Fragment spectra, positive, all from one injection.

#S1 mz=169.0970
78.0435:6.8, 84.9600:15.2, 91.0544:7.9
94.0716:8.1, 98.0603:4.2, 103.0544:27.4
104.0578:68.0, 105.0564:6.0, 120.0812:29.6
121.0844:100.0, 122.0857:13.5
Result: Ion formula probably C8H13N2O2+. Some main peaks are unassigned, so the spectrum may be mixed. Retention 1.1 min.

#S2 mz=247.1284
82.0517:10.4, 86.0587:7.8, 86.0970:100.0 [C5H12N+ (loss of C5H7NO5)]
87.1025:10.2, 104.0520:8.4, 106.0419:9.6
110.0660:9.6, 115.0545:7.6 [C9H7+ (loss of CH12N2O5)], 124.9977:10.4 [C4HN2O3+ (loss of C6H18O2)]
132.0918:7.6, 133.1056:15.9, 143.0013:7.6
153.1048:8.2, 155.1179:11.0 [C8H15N2O+ (loss of C2H4O4)], 169.0260:7.2
181.0605:7.6 [C8H9N2O3+ (loss of C2H10O2)], 182.9530:7.2, 188.9951:8.0
190.1340:7.8, 218.0816:10.0, 241.9290:11.0
244.9400:8.8
Result: C10H19N2O5+; most likely C10H18N2O5 as [M+H]+. No structure assigned. This scan alone may not settle the call. Retention 1.5 min.

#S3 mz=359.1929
86.0614:23.4, 86.0959:31.4 [C5H12N+], 110.0710:11.2 [C5H8N3+]
127.0890:12.3, 130.0465:9.6, 141.1010:8.1
143.1187:36.9 [C7H15N2O+], 169.0976:12.6 [C8H13N2O2+ (loss of C7H14N2O4)], 169.1347:9.8
171.0747:6.7, 172.0611:5.8 [C7H10NO4+ (loss of C8H17N3O2)], 189.0868:100.0 [C7H13N2O4+ (loss of C8H14N2O2)]
201.1237:9.5 [C9H17N2O3+ (loss of C6H10N2O3)], 204.0277:6.2, 213.0825:13.7 [C4H13N4O6+ (loss of C11H14)]
225.1003:5.8, 230.1158:7.2, 257.1542:6.2
275.0992:5.9 [C9H15N4O6+ (loss of C6H12)], 286.1758:22.0 [C13H24N3O4+ (loss of C2H3NO2)], 318.0140:8.0
330.1816:7.6
Result: Ion formula probably C15H27N4O6+. Retention 1.1 min.

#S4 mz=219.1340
81.0353:5.1, 82.0513:5.8, 84.0803:12.1 [C5H10N+ (loss of C4H9NO4)]
86.0960:100.0 [C5H12N+ (loss of C4H7NO4)], 94.0653:5.7 [C6H8N+ (loss of C3H11NO4)], 96.0479:5.8
100.0211:9.8, 110.0721:15.8, 120.0812:5.1 [C8H10N+ (loss of CH9NO4)]
132.0111:5.1, 132.0984:15.0, 134.0633:7.2
135.0236:5.3, 136.0778:12.7, 137.0469:6.4
141.0020:5.4, 144.0612:8.3, 149.0644:5.4
154.1216:13.8, 155.0658:5.3, 157.0740:5.9
184.0049:6.5
Result: C9H19N2O4+; most likely C9H18N2O4 as [M+H]+. No structure assigned. Likely class: Carboxylic acids and derivatives. Retention 1.0 min.

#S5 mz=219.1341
84.9601:10.5, 85.0099:6.4, 86.0959:100.0 [C5H12N+ (loss of C4H7NO4)]
95.0634:7.0, 104.0495:7.0 [C7H6N+ (loss of C2H13NO4)], 107.0496:14.8 [C7H7O+ (loss of C2H12N2O3)]
110.0691:10.9, 128.1082:11.0, 130.0656:14.7 [C9H8N+ (loss of H11NO4)]
132.0433:28.8, 132.1032:39.6, 133.0288:6.4
133.0687:9.3, 136.0768:7.2, 149.0446:6.7
157.0744:11.8, 158.0573:34.9, 171.0812:9.3
173.1258:11.2, 175.0866:11.9, 184.0112:6.7
217.1037:5.9
Result: C9H19N2O4+; most likely C9H18N2O4 as [M+H]+. No structure assigned. This scan alone may not settle the call. Retention 1.1 min.
Structure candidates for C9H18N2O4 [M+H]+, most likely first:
  Serylleucine, CC(C)CC(NC(=O)C(N)CO)C(=O)O: 17%
  Ser-Ile, CCC(C)C(NC(=O)C(N)CO)C(=O)O: 5%
  Leu-Ser, CC(C)CC(N)C(=O)NC(CO)C(=O)O: 3%
  none of these: 75%

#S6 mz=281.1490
84.0447:13.3 [C4H6NO+ (loss of C10H15NO3)], 84.0823:38.3, 85.0404:30.4 [C3H5N2O+ (loss of C11H16O3)]
87.0322:10.3, 91.0548:19.4 [C7H7+ (loss of C7H14N2O4)], 102.0555:8.6 [C4H8NO2+ (loss of C10H13NO2)]
103.0559:14.2, 107.0502:29.8, 110.0707:14.5
113.1173:9.9, 119.0483:17.4 [C8H7O+ (loss of C6H14N2O3)], 120.0802:11.3 [C8H10N+ (loss of C6H11NO4)]
121.0633:11.4, 123.0445:12.5 [C7H7O2+ (loss of C7H14N2O2)], 129.1066:12.3
136.0755:100.0 [C8H10NO+ (loss of C6H11NO3)], 144.9208:8.8, 146.0589:25.5
165.0521:24.1, 201.0465:8.9, 236.1317:10.0
246.1495:9.1
Result: C14H21N2O4+; most likely C14H20N2O4 as [M+H]+. No structure assigned. Retention 1.3 min.

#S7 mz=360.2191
85.0382:5.1, 85.0840:5.2, 86.0607:100.0 [C4H8NO+]
86.0971:65.5 [C5H12N+], 87.0607:7.3, 102.0537:5.9
110.0720:7.3, 116.0872:4.3, 129.0995:4.3
141.1026:4.9, 143.1175:22.8, 156.0131:4.0
171.1074:8.9, 182.0905:5.6, 183.1508:6.8
189.0859:82.6, 190.0906:18.7, 270.1557:4.1
283.0811:4.8
Result: Ion formula probably C21H30NO4+. This scan alone may not settle the call. Retention 1.4 min.

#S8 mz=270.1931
84.0804:30.7 [C5H10N+ (loss of C7H14N4O2)], 86.0996:14.2, 98.0611:6.7
103.0536:6.9 [C8H7+ (loss of C4H17N5O2)], 110.0707:11.3 [C5H8N3+ (loss of C7H16N2O2)], 113.0703:6.2 [C5H9N2O+ (loss of C7H15N3O)]
115.0058:7.2, 116.0939:5.8, 125.0698:6.0
129.1009:8.2, 138.1297:6.2, 154.0186:7.3
164.9847:5.7, 165.0524:6.0, 166.1221:20.0 [C10H16NO+ (loss of C2H8N4O)]
167.0949:5.8, 172.1080:6.7 [C7H14N3O2+ (loss of C5H10N2)], 183.1499:28.1 [C10H19N2O+ (loss of C2H5N3O)]
208.1032:5.8, 211.1452:100.0 [C11H19N2O2+ (loss of CH5N3)], 212.0108:6.1
222.1236:6.1
Result: Ion formula probably C12H24N5O2+. This scan alone may not settle the call. Retention 1.6 min.
Structure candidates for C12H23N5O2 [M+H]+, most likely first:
  cyclo(L-Leu-Arg), CC(C)CC1NC(=O)C(CCCNC(=N)N)NC1=O: 25%
  CCC(C)C1NC(=O)C(CCCNC(=N)N)NC1=O (in silico): 3%
  none of these: 72%

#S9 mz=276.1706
84.0459:9.7, 84.0810:35.8 [C5H10N+ (loss of C10H12N2O2)], 84.9632:11.8
91.0534:57.3 [C7H7+ (loss of C8H15N3O2)], 92.0527:11.6, 107.0476:19.3 [C5H5N3+•]
110.0695:19.5, 112.0745:28.3, 117.0711:9.9
120.0801:46.1 [C8H10N+ (loss of C7H12N2O2)], 121.0617:18.0, 130.0630:10.1
136.0732:10.5, 146.0601:11.6 [C9H8NO+ (loss of C6H14N2O)], 147.0477:11.8
154.0519:11.2, 158.0590:15.4 [C10H8NO+ (loss of C5H14N2O)], 175.0848:21.2
231.1468:20.6, 259.1433:100.0 [C15H19N2O2+ (loss of NH3)], 260.1472:11.4
276.1721:12.2 [C15H22N3O2+ (precursor)]
Result: C15H22N3O2+; most likely C15H21N3O2 as [M+H]+. No structure assigned. Retention 1.3 min.
Structure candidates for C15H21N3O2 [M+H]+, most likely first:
  3-(4-aminobutyl)-6-benzylpiperazine-2,5-dione, NCCCCC1NC(=O)C(Cc2ccccc2)NC1=O: 10%
  CNC(=O)c1ccc(CN2CCC(C(N)=O)CC2)cc1 (in silico): 4%
  none of these: 86%

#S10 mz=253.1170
84.0799:7.4 [C5H10N+ (loss of C7H7NO4)], 88.0746:6.8, 106.0754:7.9
110.0717:19.1, 118.9677:10.0, 120.0812:100.0 [C8H10N+ (loss of C4H7NO4)]
122.0953:8.3, 129.1010:20.3, 143.0804:14.7
149.0576:7.1, 156.0639:6.8, 162.1375:8.1
163.0952:6.8, 165.1039:6.8, 166.0866:32.1 [C9H12NO2+ (loss of C3H5NO2)]
170.1001:9.0, 189.0994:7.3, 194.0840:10.0
195.0238:7.1, 196.1068:7.8, 201.9094:7.1
207.1115:7.6 [C11H15N2O2+ (loss of CH2O2)]
Result: [M+H]+ of C12H16N2O4; a weak lead is Ser-phe, NC(CO)C(=O)NC(Cc1ccccc1)C(=O)O or something close to it. This scan alone may not settle the call. Retention 1.6 min.
Structure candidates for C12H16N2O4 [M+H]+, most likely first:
  Ser-phe, NC(CO)C(=O)NC(Cc1ccccc1)C(=O)O: 12%
  H-Phe-Ser-OH, NC(Cc1ccccc1)C(=O)NC(CO)C(=O)O: 4%
  none of these: 84%

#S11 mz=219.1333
86.0066:6.3, 86.0968:100.0 [C5H12N+ (loss of C4H7NO4)], 86.9759:4.9
102.9498:4.7, 110.0724:20.3, 112.9915:5.6
132.1030:11.5, 136.9274:5.4, 139.0878:5.6
150.0586:6.2, 151.0856:5.6 [C8H11N2O+ (loss of CH8O3)], 154.1234:4.8
155.1199:15.7, 156.0805:5.6, 160.9942:5.2
163.1228:6.2, 169.1122:5.2, 180.9394:5.0
189.0875:6.1 [C7H13N2O4+ (loss of C2H6)], 195.9904:5.8, 206.1273:5.0
214.0956:5.1
Result: Ion formula probably C9H19N2O4+. Likely class: Carboxylic acids and derivatives. Retention 1.0 min.

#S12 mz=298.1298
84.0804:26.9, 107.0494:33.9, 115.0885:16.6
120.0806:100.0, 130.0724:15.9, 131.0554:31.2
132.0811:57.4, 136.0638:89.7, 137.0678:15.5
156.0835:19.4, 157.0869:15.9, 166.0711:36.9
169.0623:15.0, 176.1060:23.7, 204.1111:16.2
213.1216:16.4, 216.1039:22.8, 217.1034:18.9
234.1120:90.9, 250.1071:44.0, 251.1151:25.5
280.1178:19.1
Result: Ion formula probably C14H20NO6+. This scan alone may not settle the call. Retention 1.2 min.

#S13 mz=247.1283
83.0519:9.1, 84.9628:18.9, 86.0969:100.0 [C5H12N+ (loss of C5H7NO5)]
88.9902:11.3, 94.0653:9.5 [C6H8N+ (loss of C4H11NO5)], 96.0809:8.7 [C6H10N+ (loss of C4H9NO5)]
97.0718:10.2, 97.9971:12.6, 98.9869:13.5
99.0430:8.7, 110.0703:10.0, 113.0715:10.0 [C5H9N2O+ (loss of C5H10O4)]
123.0549:9.1 [C6H7N2O+ (loss of C4H12O4)], 132.1011:36.7 [C6H14NO2+ (loss of C4H5NO3)], 133.0974:10.6 [C5H13N2O2+ (loss of C5H6O3)]
136.0389:9.3 [C7H6NO2+ (loss of C3H13NO3)], 138.0967:11.5, 143.0006:33.6
161.0068:16.3, 176.0831:9.8, 226.0747:11.7
239.1095:8.9
Result: [M+H]+ of C10H18N2O5; a weak lead is aspartylleucine, CC(C)CC(NC(=O)C(N)CC(=O)O)C(=O)O or something close to it. Likely class: Carboxylic acids and derivatives. This scan alone may not settle the call. Retention 1.5 min.
Structure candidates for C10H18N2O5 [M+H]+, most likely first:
  aspartylleucine, CC(C)CC(NC(=O)C(N)CC(=O)O)C(=O)O: 35%
  Asp-Ile, CCC(C)C(NC(=O)C(N)CC(=O)O)C(=O)O: 8%
  Leu-Asp, CC(C)CC(N)C(=O)NC(CC(=O)O)C(=O)O: 4%
  2-[(2-amino-3-carboxypropanoyl)amino]hexanoic acid, CCCCC(NC(=O)C(N)CC(=O)O)C(=O)O: 3%
  beta-Aspartylleucine, CC(C)CC(NC(=O)CC(N)C(=O)O)C(=O)O: 3%
  none of these: 47%

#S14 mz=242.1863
84.0815:100.0 [C5H10N+ (loss of C7H14N2O2)], 85.0397:39.1 [C3H5N2O+ (loss of C9H19NO)], 86.0960:30.2 [C5H12N+ (loss of C7H12N2O2)]
110.0700:14.4, 112.0750:40.5 [C6H10NO+ (loss of C6H14N2O)], 113.0355:25.3 [C4H5N2O2+ (loss of C8H19N)]
113.1058:66.1, 114.0547:13.5 [C5H8NO2+ (loss of C7H16N2)], 120.0822:16.9
127.0536:30.0 [C10H7+ (loss of C2H17N3O2)], 129.1044:17.2, 141.0666:18.6 [C6H9N2O2+ (loss of C6H15N)]
141.1038:93.3, 152.1437:45.3 [C10H18N+ (loss of C2H6N2O2)], 159.0754:13.2
164.0816:35.6, 176.9754:14.2, 197.1653:64.4 [C11H21N2O+ (loss of CH3NO)]
198.1226:47.7 [C9H16N3O2+ (loss of C3H8)], 210.0886:16.2, 225.1590:45.6 [C12H21N2O2+ (loss of NH3)]
226.1617:22.8
Result: C12H24N3O2+; most likely C12H23N3O2 as [M+H]+. No structure assigned. Retention 1.2 min.
Structure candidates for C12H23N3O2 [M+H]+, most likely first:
  3-(4-aminobutyl)-6-(2-methylpropyl)piperazine-2,5-dione, CC(C)CC1NC(=O)C(CCCCN)NC1=O: 27%
  3-(4-aminobutyl)-6-[(2S)-butan-2-yl]piperazine-2,5-dione, CCC(C)C1NC(=O)C(CCCCN)NC1=O (in silico): 8%
  none of these: 65%

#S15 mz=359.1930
84.0836:13.4, 86.0600:34.4 [C4H8NO+], 86.0967:62.2 [C5H12N+]
87.0561:13.0 [C3H7N2O+], 87.0983:8.4, 98.0961:5.9 [C6H12N+]
99.0547:6.0 [C4H7N2O+], 129.1026:10.3 [C6H13N2O+], 143.1158:23.4
147.0750:9.6, 169.1007:13.0 [C13H13+ (loss of C2H14N4O6)], 169.1357:17.6
183.1180:6.5, 189.0860:100.0 [C7H13N2O4+ (loss of C8H14N2O2)], 190.0862:15.3 [C11H12NO2+ (loss of C4H15N3O4)]
197.1085:6.1 [C13H13N2+ (loss of C2H14N2O6)], 197.1284:5.7 [C10H17N2O2+ (loss of C5H10N2O4)], 203.1031:7.6 [C8H15N2O4+ (loss of C7H12N2O2)]
230.1144:8.8 [C9H16N3O4+ (loss of C6H11NO2)], 301.1736:8.0, 329.1906:6.7
338.9680:5.7
Result: C15H27N4O6+; most likely C15H26N4O6 as [M+H]+. No structure assigned. Likely class: Carboxylic acids and derivatives. This scan alone may not settle the call. Retention 1.2 min.
Structure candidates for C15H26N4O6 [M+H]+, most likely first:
  CC(C)CC(NC(=O)CN)C(=O)N1CC(O)CC1C(=O)NCC(=O)O (in silico): 8%
  CCC(C)C(NC(=O)CN)C(=O)N1CC(O)CC1C(=O)NCC(=O)O (in silico): 3%
  none of these: 89%

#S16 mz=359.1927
84.0819:18.3, 86.0600:58.7 [C4H8NO+], 86.0981:11.9
87.0633:7.5, 98.0255:5.7, 127.0867:11.7 [C6H11N2O+]
129.1042:10.7, 130.0844:7.1, 141.1027:19.3 [C7H13N2O+]
143.1183:11.1 [C7H15N2O+], 147.0748:8.0, 159.0766:6.0 [C6H11N2O3+]
169.0964:9.6 [C8H13N2O2+ (loss of C7H14N2O4)], 171.1086:5.9, 174.0907:6.1 [C11H12NO+ (loss of C4H15N3O5)]
183.1490:11.9 [C10H19N2O+ (loss of C5H8N2O5)], 187.1441:10.0 [C9H19N2O2+ (loss of C6H8N2O4)], 189.0860:100.0 [C7H13N2O4+ (loss of C8H14N2O2)]
203.1046:7.5, 214.1245:6.9, 231.0192:6.5
243.0677:6.9
Result: C15H27N4O6+; most likely C15H26N4O6 as [M+H]+. No structure assigned. Likely class: Carboxylic acids and derivatives. This scan alone may not settle the call. Retention 1.2 min.
Structure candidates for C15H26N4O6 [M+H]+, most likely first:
  CC(C)CC(NC(=O)CN)C(=O)N1CC(O)CC1C(=O)NCC(=O)O (in silico): 9%
  CCC(C)C(NC(=O)CN)C(=O)N1CC(O)CC1C(=O)NCC(=O)O (in silico): 4%
  none of these: 87%

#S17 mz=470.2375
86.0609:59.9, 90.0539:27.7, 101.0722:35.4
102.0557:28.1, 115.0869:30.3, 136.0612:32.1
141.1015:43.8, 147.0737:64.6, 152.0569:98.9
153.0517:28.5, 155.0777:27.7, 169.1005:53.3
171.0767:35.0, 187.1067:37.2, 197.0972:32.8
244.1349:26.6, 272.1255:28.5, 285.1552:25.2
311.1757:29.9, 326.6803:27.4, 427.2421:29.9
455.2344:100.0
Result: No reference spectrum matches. Formula: undetermined. Fragments with one fitting formula: 169.1005 C13H13+, 115.0869 C5H11N2O+, 102.0557 C4H8NO2+, 86.0609 C4H8NO+. Retention 1.2 min.

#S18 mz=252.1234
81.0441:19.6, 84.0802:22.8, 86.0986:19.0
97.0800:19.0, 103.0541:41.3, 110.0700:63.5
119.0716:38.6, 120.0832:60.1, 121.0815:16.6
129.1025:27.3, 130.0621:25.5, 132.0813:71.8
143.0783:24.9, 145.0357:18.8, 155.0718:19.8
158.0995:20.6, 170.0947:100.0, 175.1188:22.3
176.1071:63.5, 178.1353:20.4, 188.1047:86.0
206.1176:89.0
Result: Ion formula probably C13H18NO4+. This scan alone may not settle the call. Retention 1.3 min.

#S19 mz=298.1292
84.0820:23.4, 87.0319:23.6, 105.0692:18.0 [C8H9+ (loss of C6H11NO6)]
118.0670:11.4, 119.0752:13.0, 120.0822:32.9
121.0840:16.6, 130.0659:13.4 [C9H8N+ (loss of C5H12O6)], 131.0558:41.8
132.0787:25.6, 156.0807:18.9 [C11H10N+ (loss of C3H10O6)], 162.0900:22.0
174.0971:15.1, 176.1084:12.5, 185.1016:12.7
204.1022:11.8 [C12H14NO2+ (loss of C2H6O4)], 232.0930:14.7, 234.1120:100.0 [C13H16NO3+ (loss of CH2O2 + H2O)]
235.1131:13.0, 250.1078:31.4 [C13H16NO4+ (loss of CH4O2)], 262.1027:24.0
280.1176:13.1 [C14H18NO5+ (loss of H2O)]
Result: C14H20NO6+; most likely C14H19NO6 as [M+H]+. No structure assigned. Likely class: Carboxylic acids and derivatives. This scan alone may not settle the call. Retention 1.3 min.
Structure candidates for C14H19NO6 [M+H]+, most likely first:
  O=C(O)C(Cc1ccccc1)NCC(=O)C(O)C(O)CO: 9%
  O=C(O)C(Cc1ccccc1)NCC1(O)OCC(O)C1O: 7%
  O=CC(NC(Cc1ccccc1)C(=O)O)C(O)C(O)CO (in silico): 4%
  none of these: 80%

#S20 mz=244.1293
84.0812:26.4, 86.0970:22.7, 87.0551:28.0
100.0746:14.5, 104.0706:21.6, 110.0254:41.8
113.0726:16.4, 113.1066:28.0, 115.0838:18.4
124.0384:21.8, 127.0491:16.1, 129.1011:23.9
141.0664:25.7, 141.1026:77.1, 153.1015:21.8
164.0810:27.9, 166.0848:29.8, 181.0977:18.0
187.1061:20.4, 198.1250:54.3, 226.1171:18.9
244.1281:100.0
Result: Composition C10H18N3O4+; not identified further. Retention 1.2 min.

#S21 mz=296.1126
83.0603:12.7, 84.0827:20.5, 84.9600:17.0
86.0979:21.6, 87.0309:14.0, 103.0550:30.4 [C8H7+ (loss of C6H11NO6)]
110.0701:19.4, 120.0812:100.0 [C8H10N+ (loss of C6H8O6)], 129.1001:22.3
130.0817:24.8, 132.0794:27.2, 136.0680:19.2
144.0811:27.7 [C10H10N+ (loss of C4H8O6)], 168.0819:23.4, 176.1104:18.3
186.0895:34.8, 204.1019:20.5 [C12H14NO2+ (loss of C2H4O4)], 216.1037:18.3
232.0961:35.4 [C13H14NO3+ (loss of CH2O2 + H2O)], 234.1110:46.6 [C13H16NO3+ (loss of CH2O3)], 250.1085:61.0 [C13H16NO4+ (loss of CH2O2)]
253.0499:12.6
Result: [M+H]+ of C14H17NO6; best candidate, uncertain: 2-[[(1R)-1-carboxy-2-phenylethyl]amino]pentanedioic acid, O=C(O)CCC(NC(Cc1ccccc1)C(=O)O)C(=O)O. Likely class: Carboxylic acids and derivatives. Retention 1.2 min.
Structure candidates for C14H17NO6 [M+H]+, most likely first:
  2-[[(1R)-1-carboxy-2-phenylethyl]amino]pentanedioic acid, O=C(O)CCC(NC(Cc1ccccc1)C(=O)O)C(=O)O: 59%
  none of these: 41%

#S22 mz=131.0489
77.0400:58.0, 81.0326:8.6 [C5H5O+ (loss of C4H2)], 95.0471:8.6
99.0034:4.2, 102.0461:5.9, 103.0533:100.0 [C8H7+ (loss of CO)]
104.0574:21.0, 104.9914:5.1, 118.0546:4.2
120.0516:5.7
Result: Composition C9H7O+; not identified further. This scan alone may not settle the call. Retention 1.0 min.

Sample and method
Mass spectrometer: maXis
Sample: strain: Propionibacterium acnes HL067PA1; run type: medium control; medium: fecal culture medium with bile salts; extract: methanol; method: polar C18 reverse phase, positive ESI, maXis Q-ToF; time: 72 h anaerobic incubation
Dataset: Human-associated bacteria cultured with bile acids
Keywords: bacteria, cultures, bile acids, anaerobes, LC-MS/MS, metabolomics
